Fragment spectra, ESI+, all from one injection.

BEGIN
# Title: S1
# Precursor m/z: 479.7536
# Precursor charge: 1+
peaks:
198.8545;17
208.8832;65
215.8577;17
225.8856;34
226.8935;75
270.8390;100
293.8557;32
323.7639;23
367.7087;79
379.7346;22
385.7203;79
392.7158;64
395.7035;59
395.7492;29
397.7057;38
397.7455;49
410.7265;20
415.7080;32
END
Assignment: Reads as inorganic or metal-containing ion. Eluted at 9.1 min.

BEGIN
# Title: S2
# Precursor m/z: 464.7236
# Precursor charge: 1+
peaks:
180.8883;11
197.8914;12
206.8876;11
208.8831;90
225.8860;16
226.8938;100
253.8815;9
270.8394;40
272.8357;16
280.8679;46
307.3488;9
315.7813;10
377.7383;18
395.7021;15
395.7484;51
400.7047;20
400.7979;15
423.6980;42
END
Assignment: Reads as inorganic or metal-containing ion. Eluted at 9.1 min.

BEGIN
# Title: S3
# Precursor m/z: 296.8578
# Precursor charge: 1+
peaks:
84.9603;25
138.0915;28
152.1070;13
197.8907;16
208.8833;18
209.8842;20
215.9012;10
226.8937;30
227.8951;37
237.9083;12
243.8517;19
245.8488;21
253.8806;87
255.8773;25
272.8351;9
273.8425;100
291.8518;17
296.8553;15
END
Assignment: Reads as inorganic or metal-containing ion. Eluted at 9.4 min.

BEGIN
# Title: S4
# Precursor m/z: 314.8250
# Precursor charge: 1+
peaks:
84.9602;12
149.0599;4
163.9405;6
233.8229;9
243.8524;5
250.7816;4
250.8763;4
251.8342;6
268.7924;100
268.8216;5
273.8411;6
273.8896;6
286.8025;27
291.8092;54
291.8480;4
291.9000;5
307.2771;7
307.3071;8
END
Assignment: Reads as inorganic or metal-containing ion. Eluted at 9.8 min.

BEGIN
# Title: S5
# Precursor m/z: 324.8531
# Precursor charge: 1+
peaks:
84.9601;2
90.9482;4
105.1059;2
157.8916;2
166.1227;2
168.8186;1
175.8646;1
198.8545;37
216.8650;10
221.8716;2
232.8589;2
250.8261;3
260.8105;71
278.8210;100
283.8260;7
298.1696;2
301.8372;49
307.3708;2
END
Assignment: Reads as inorganic or metal-containing ion. Eluted at 10.5 min.

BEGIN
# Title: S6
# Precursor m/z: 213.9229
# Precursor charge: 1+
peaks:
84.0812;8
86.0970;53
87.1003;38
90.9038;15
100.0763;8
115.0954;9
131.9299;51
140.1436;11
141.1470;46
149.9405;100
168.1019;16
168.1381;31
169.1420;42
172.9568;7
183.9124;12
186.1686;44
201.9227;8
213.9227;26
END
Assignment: Mass differences fit CH2O to 183.9124. Eluted at 11.0 min.

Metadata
Instrument: Q Exactive
Run type: blank
Dataset: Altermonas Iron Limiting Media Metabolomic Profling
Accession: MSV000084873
